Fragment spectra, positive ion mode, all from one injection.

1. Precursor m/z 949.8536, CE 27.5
57.070 ... 85 [C4H9+]
69.070 ... 39 [C5H9+]
71.086 ... 86 [C5H11+]
81.070 ... 75 [C6H9+]
83.086 ... 74 [C6H11+]
85.101 ... 60 [C6H13+]
88.112 ... 61
95.086 ... 100 [C7H11+]
97.101 ... 74 [C7H13+]
109.101 ... 64 [C8H13+]
123.117 ... 38 [C9H15+]
578.522 ... 38
606.552 ... 45
648.600 ... 58
649.610 ... 44
650.617 ... 74
676.631 ... 42
949.852 ... 52 [C61H114NaO5+ precursor]
Ion formula probably C61H114NaO5+. The spectrum may be mixed. It comes off at 25.7 min.

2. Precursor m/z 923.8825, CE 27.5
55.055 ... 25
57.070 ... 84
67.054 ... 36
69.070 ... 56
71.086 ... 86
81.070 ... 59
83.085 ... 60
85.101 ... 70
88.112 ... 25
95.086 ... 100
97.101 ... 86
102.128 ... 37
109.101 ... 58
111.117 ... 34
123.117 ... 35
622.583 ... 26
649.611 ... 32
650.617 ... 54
Ion formula probably C58H116NO6+. What was isolated is the M+1 isotope of that ion. Confidence 0.89. The spectrum may be mixed. It comes off at 25.7 min.

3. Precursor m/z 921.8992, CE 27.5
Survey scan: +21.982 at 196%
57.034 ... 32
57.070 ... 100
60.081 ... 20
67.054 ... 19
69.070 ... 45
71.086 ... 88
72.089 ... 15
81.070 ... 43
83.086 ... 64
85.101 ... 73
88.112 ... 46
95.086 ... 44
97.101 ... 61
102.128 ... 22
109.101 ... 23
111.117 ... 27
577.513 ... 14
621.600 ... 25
Fragments with one fitting formula: 111.117 C8H15+, 109.101 C8H13+, 102.128 C6H16N+, 97.101 C7H13+, 95.086 C7H11+, 88.112 C5H14N+, 85.101 C6H13+, 83.086 C6H11+, 81.070 C6H9+, 71.086 C5H11+, 69.070 C5H9+, 67.054 C5H7+, 60.081 C3H10N+, 57.070 C4H9+, 57.034 C3H5O+. No formula scored well. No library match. It comes off at 25.7 min.

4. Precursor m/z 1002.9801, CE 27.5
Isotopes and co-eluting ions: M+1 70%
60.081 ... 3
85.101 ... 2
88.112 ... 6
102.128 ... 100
Fragments with one fitting formula: 102.128 C6H16N+, 88.112 C5H14N+. No formula scored well. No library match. It comes off at 25.7 min.

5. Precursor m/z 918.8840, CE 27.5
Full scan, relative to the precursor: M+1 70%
55.055 ... 14 [C4H7+]
57.034 ... 40 [C3H5O+]
57.070 ... 87 [C4H9+]
69.070 ... 43 [C5H9+]
71.086 ... 100 [C5H11+]
81.070 ... 21 [C6H9+]
83.086 ... 56 [C6H11+]
85.101 ... 75 [C6H13+]
95.086 ... 27 [C7H11+]
97.101 ... 64 [C7H13+]
99.117 ... 18 [C7H15+]
109.101 ... 20 [C8H13+]
111.117 ... 36 [C8H15+]
125.133 ... 13 [C9H17+]
577.519 ... 19 [C37H69O4+]
603.534 ... 12
619.601 ... 48 [C41H79O3+]
645.617 ... 23 [C43H81O3+]
Ion formula probably C59H116NO5+. It comes off at 25.7 min.

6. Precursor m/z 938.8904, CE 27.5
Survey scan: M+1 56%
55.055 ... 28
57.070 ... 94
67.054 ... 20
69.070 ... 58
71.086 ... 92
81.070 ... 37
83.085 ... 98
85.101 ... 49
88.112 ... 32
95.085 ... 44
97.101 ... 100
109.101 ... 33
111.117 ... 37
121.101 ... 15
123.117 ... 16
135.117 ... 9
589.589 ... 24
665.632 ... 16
Fragments with one fitting formula: 135.117 C10H15+, 123.117 C9H15+, 121.101 C9H13+, 111.117 C8H15+, 109.101 C8H13+, 97.101 C7H13+, 95.085 C7H11+, 88.112 C5H14N+, 85.101 C6H13+, 83.085 C6H11+, 81.070 C6H9+, 71.086 C5H11+, 69.070 C5H9+, 67.054 C5H7+, 57.070 C4H9+, 55.055 C4H7+. No formula scored well. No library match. It comes off at 25.8 min.

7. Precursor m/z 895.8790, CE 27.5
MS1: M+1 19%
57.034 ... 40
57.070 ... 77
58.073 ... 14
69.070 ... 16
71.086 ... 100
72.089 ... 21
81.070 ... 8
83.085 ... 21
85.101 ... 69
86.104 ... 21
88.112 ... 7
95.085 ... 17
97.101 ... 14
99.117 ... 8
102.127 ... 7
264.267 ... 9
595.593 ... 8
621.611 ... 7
Fragments with one fitting formula: 102.127 C6H16N+, 99.117 C7H15+, 97.101 C7H13+, 95.085 C7H11+, 88.112 C5H14N+, 85.101 C6H13+, 83.085 C6H11+, 81.070 C6H9+, 71.086 C5H11+, 69.070 C5H9+, 57.070 C4H9+, 57.034 C3H5O+. No formula scored well. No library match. It comes off at 25.8 min.

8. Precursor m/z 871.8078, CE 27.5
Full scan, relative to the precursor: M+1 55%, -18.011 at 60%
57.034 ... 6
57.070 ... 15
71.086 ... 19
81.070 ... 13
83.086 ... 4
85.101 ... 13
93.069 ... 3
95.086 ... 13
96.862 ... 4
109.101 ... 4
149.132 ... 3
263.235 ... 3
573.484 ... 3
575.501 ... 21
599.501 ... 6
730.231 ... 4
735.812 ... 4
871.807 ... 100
Fragments with one fitting formula: 149.132 C11H17+, 109.101 C8H13+, 95.086 C7H11+, 93.069 C7H9+, 85.101 C6H13+, 83.086 C6H11+, 81.070 C6H9+, 71.086 C5H11+, 57.070 C4H9+, 57.034 C3H5O+. No formula scored well. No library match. It comes off at 25.8 min.

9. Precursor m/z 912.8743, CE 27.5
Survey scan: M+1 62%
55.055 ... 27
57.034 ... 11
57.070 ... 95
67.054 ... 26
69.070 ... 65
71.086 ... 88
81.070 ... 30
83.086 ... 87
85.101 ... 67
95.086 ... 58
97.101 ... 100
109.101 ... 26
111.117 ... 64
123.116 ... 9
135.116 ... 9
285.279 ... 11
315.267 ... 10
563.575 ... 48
Fragments with one fitting formula: 123.116 C9H15+, 111.117 C8H15+, 109.101 C8H13+, 97.101 C7H13+, 95.086 C7H11+, 85.101 C6H13+, 83.086 C6H11+, 81.070 C6H9+, 71.086 C5H11+, 69.070 C5H9+, 67.054 C5H7+, 57.070 C4H9+, 57.034 C3H5O+, 55.055 C4H7+. No formula scored well. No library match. It comes off at 25.8 min.

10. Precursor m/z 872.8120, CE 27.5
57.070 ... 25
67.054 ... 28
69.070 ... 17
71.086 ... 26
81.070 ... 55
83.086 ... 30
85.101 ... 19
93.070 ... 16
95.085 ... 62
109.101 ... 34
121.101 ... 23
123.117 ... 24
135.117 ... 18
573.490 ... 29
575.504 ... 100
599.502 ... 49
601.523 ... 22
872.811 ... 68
Fragments with one fitting formula: 135.117 C10H15+, 123.117 C9H15+, 121.101 C9H13+, 109.101 C8H13+, 95.085 C7H11+, 93.070 C7H9+, 85.101 C6H13+, 83.086 C6H11+, 81.070 C6H9+, 71.086 C5H11+, 69.070 C5H9+, 67.054 C5H7+, 57.070 C4H9+. No formula scored well. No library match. The spectrum may be mixed. It comes off at 25.8 min.

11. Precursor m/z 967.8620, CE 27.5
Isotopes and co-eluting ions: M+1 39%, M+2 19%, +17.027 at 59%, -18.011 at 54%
55.054 ... 8 [C4H7+]
57.034 ... 19 [C3H5O+]
57.070 ... 62 [C4H9+]
67.054 ... 10 [C5H7+]
69.070 ... 15 [C5H9+]
71.086 ... 100 [C5H11+]
81.070 ... 32 [C6H9+]
83.086 ... 34 [C6H11+]
85.101 ... 77 [C6H13+]
88.112 ... 9
95.085 ... 19 [C7H11+]
97.101 ... 40 [C7H13+]
109.102 ... 9 [C8H13+]
121.101 ... 10 [C9H13+]
167.991 ... 8
621.617 ... 10 [C41H81O3+]
635.588 ... 11
967.861 ... 63 [C61H116NaO6+ precursor]
Ion formula probably C61H116NaO6+. It comes off at 25.8 min.

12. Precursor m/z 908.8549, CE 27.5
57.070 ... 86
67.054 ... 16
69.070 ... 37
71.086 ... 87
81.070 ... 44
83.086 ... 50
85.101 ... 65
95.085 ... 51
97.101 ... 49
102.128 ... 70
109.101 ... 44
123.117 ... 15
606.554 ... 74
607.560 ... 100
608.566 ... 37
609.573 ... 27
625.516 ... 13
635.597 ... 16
Fragments with one fitting formula: 123.117 C9H15+, 109.101 C8H13+, 102.128 C6H16N+, 97.101 C7H13+, 95.085 C7H11+, 85.101 C6H13+, 83.086 C6H11+, 81.070 C6H9+, 71.086 C5H11+, 69.070 C5H9+, 67.054 C5H7+, 57.070 C4H9+. No formula scored well. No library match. The spectrum may be mixed. It comes off at 25.9 min.

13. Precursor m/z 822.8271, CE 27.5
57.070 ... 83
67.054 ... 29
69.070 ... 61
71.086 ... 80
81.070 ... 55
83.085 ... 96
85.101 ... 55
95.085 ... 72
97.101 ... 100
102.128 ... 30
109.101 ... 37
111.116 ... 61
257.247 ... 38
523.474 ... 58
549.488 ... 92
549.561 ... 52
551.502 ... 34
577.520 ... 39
Fragments with one fitting formula: 111.116 C8H15+, 109.101 C8H13+, 102.128 C6H16N+, 97.101 C7H13+, 95.085 C7H11+, 85.101 C6H13+, 83.085 C6H11+, 81.070 C6H9+, 71.086 C5H11+, 69.070 C5H9+, 67.054 C5H7+, 57.070 C4H9+. No formula scored well. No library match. The spectrum may be mixed. It comes off at 26.0 min.

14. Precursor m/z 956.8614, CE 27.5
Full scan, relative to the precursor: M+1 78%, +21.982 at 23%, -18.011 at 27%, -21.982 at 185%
57.070 ... 43 [C4H9+]
67.055 ... 13 [C5H7+]
69.070 ... 25 [C5H9+]
71.086 ... 21 [C5H11+]
74.096 ... 45
81.070 ... 44 [C6H9+]
83.085 ... 51 [C6H11+]
85.101 ... 15 [C6H13+]
95.086 ... 62 [C7H11+]
97.101 ... 54 [C7H13+]
102.128 ... 100
109.101 ... 15 [C8H13+]
121.101 ... 13 [C9H13+]
135.117 ... 19 [C10H15+]
420.783 ... 12
423.166 ... 13
657.574 ... 22
659.589 ... 15
Ion formula probably C61H114NO6+. Confidence 0.85. It comes off at 26.0 min.

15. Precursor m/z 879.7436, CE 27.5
57.070 ... 63 [C4H9+]
67.054 ... 23 [C5H7+]
69.070 ... 32 [C5H9+]
71.086 ... 58 [C5H11+]
81.070 ... 50 [C6H9+]
83.085 ... 43 [C6H11+]
85.101 ... 35 [C6H13+]
95.085 ... 76 [C7H11+]
97.101 ... 45 [C7H13+]
109.101 ... 50 [C8H13+]
111.117 ... 21 [C8H15+]
123.117 ... 24 [C9H15+]
577.519 ... 89 [C37H69O4+]
578.522 ... 100
579.531 ... 74
580.536 ... 77
605.548 ... 68 [C39H73O4+]
606.553 ... 84
Ion formula probably C57H99O6+. This ion alone may not settle the call. Confidence 0.50. The spectrum may be mixed. It comes off at 26.0 min.

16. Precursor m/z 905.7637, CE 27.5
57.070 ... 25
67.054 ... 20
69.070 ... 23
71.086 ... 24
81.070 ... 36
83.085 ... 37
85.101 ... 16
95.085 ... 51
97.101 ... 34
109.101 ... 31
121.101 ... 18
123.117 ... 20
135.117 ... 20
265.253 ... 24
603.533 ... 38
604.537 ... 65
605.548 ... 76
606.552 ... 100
Fragments with one fitting formula: 135.117 C10H15+, 123.117 C9H15+, 121.101 C9H13+, 109.101 C8H13+, 97.101 C7H13+, 95.085 C7H11+, 85.101 C6H13+, 83.085 C6H11+, 81.070 C6H9+, 71.086 C5H11+, 69.070 C5H9+, 67.054 C5H7+, 57.070 C4H9+. No formula scored well. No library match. The spectrum may be mixed. It comes off at 26.0 min.

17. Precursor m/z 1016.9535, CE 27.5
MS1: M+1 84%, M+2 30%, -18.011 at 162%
57.070 ... 11 [C4H9+]
69.070 ... 10 [C5H9+]
71.086 ... 13 [C5H11+]
81.070 ... 16 [C6H9+]
83.085 ... 19 [C6H11+]
85.101 ... 9 [C6H13+]
88.112 ... 100
95.085 ... 25 [C7H11+]
97.101 ... 19 [C7H13+]
102.128 ... 30
109.101 ... 16 [C8H13+]
111.117 ... 5 [C8H15+]
121.101 ... 6 [C9H13+]
265.253 ... 10 [C18H33O+]
661.611 ... 11 [C43H81O4+]
689.644 ... 15 [C45H85O4+]
715.663 ... 5
717.677 ... 25 [C47H89O4+]
Ion formula probably C65H126NO6+. Confidence 0.83. It comes off at 26.0 min.

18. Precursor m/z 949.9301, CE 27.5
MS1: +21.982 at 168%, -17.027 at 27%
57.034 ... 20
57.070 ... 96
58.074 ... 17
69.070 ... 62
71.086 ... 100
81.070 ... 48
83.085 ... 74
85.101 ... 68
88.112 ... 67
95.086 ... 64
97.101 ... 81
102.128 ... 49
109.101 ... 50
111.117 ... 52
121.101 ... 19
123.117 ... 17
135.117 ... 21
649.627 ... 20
Fragments with one fitting formula: 135.117 C10H15+, 123.117 C9H15+, 121.101 C9H13+, 111.117 C8H15+, 109.101 C8H13+, 102.128 C6H16N+, 97.101 C7H13+, 95.086 C7H11+, 88.112 C5H14N+, 85.101 C6H13+, 83.085 C6H11+, 81.070 C6H9+, 71.086 C5H11+, 69.070 C5H9+, 57.070 C4H9+, 57.034 C3H5O+. No formula scored well. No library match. It comes off at 26.0 min.

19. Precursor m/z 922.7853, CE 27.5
55.055 ... 15 [C4H7+]
57.034 ... 39 [C3H5O+]
57.070 ... 84 [C4H9+]
69.070 ... 38 [C5H9+]
71.086 ... 100 [C5H11+]
81.070 ... 24 [C6H9+]
83.085 ... 49 [C6H11+]
85.101 ... 69 [C6H13+]
88.112 ... 12
95.085 ... 31 [C7H11+]
97.101 ... 57 [C7H13+]
99.117 ... 12 [C7H15+]
109.101 ... 17 [C8H13+]
111.117 ... 29 [C8H15+]
113.132 ... 10 [C8H17+]
620.603 ... 12
648.638 ... 19
649.639 ... 12
Ion formula probably C59H104NO6+. The spectrum may be mixed. It comes off at 26.1 min.

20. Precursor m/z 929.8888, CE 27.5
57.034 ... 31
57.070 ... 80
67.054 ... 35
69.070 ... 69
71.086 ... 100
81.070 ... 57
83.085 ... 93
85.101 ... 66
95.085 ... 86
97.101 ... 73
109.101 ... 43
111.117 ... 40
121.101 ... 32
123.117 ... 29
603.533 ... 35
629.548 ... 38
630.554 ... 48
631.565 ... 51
Fragments with one fitting formula: 123.117 C9H15+, 121.101 C9H13+, 111.117 C8H15+, 109.101 C8H13+, 97.101 C7H13+, 95.085 C7H11+, 85.101 C6H13+, 83.085 C6H11+, 81.070 C6H9+, 71.086 C5H11+, 69.070 C5H9+, 67.054 C5H7+, 57.070 C4H9+, 57.034 C3H5O+. No formula scored well. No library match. The spectrum may be mixed. It comes off at 26.1 min.

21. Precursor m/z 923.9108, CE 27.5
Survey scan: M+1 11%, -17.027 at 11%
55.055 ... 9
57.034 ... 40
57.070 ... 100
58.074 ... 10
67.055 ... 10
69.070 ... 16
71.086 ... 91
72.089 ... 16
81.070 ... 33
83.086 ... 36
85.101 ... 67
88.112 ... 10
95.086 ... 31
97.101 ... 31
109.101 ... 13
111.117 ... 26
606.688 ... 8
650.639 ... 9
Fragments with one fitting formula: 111.117 C8H15+, 109.101 C8H13+, 97.101 C7H13+, 95.086 C7H11+, 88.112 C5H14N+, 85.101 C6H13+, 83.086 C6H11+, 81.070 C6H9+, 71.086 C5H11+, 69.070 C5H9+, 67.055 C5H7+, 57.070 C4H9+, 57.034 C3H5O+, 55.055 C4H7+. No formula scored well. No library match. It comes off at 26.1 min.

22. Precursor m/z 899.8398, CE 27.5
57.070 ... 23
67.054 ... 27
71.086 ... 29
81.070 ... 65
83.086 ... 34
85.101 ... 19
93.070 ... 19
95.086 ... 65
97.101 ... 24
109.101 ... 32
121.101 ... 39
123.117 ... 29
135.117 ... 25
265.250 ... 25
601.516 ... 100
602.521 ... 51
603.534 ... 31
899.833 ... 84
Fragments with one fitting formula: 135.117 C10H15+, 123.117 C9H15+, 121.101 C9H13+, 109.101 C8H13+, 97.101 C7H13+, 95.086 C7H11+, 93.070 C7H9+, 85.101 C6H13+, 83.086 C6H11+, 81.070 C6H9+, 71.086 C5H11+, 67.054 C5H7+, 57.070 C4H9+. No formula scored well. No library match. The spectrum may be mixed. It comes off at 26.1 min.

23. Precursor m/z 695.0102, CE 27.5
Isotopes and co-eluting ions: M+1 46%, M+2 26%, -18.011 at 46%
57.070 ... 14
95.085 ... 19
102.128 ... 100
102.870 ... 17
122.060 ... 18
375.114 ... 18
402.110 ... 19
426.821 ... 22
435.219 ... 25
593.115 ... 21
Fragments with one fitting formula: 102.128 C6H16N+, 95.085 C7H11+, 57.070 C4H9+. No formula scored well. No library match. It comes off at 26.2 min.

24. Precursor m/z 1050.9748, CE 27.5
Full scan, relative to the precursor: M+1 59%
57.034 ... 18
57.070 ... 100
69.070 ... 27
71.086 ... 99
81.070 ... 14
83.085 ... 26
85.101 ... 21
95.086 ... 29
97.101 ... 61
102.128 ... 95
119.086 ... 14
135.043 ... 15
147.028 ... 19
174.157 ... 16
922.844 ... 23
Fragments with one fitting formula: 119.086 C9H11+, 102.128 C6H16N+, 97.101 C7H13+, 95.086 C7H11+, 85.101 C6H13+, 83.085 C6H11+, 81.070 C6H9+, 71.086 C5H11+, 69.070 C5H9+, 57.070 C4H9+, 57.034 C3H5O+. No formula scored well. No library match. It comes off at 26.2 min.

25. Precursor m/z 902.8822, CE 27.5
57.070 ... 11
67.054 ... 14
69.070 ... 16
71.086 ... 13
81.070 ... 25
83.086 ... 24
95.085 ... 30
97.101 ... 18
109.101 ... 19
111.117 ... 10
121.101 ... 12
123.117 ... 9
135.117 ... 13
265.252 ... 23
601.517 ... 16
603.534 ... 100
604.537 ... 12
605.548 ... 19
Fragments with one fitting formula: 135.117 C10H15+, 123.117 C9H15+, 121.101 C9H13+, 111.117 C8H15+, 109.101 C8H13+, 97.101 C7H13+, 95.085 C7H11+, 83.086 C6H11+, 81.070 C6H9+, 71.086 C5H11+, 69.070 C5H9+, 67.054 C5H7+, 57.070 C4H9+. No formula scored well. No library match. The spectrum may be mixed. It comes off at 26.2 min.

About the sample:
MS platform: Thermo Q Exactive Orbitrap
Run type: pooled QC
Method: positive mode
Sample metadata: material: Heart; sample source: Heart; treatment: High Fat Diet; chromatography: Reversed phase; Imtakt Cadenza CD-C18 (150 x 2.1mm, 3um)
Data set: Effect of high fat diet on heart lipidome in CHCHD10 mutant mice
